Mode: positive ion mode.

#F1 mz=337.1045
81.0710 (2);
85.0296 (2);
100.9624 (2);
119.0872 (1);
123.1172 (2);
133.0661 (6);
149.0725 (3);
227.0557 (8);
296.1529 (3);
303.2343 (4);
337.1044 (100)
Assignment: Best ion formula, uncertain: C18H18NaO5+. This scan alone may not settle the call. RT 5.0 min.

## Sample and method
Listed for the study as a whole: Homo sapiens, environmental samples
Instrument: Orbitrap (Q-Exactive)
Study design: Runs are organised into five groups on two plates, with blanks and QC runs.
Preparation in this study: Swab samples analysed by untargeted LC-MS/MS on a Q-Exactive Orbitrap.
Run details: material: swab
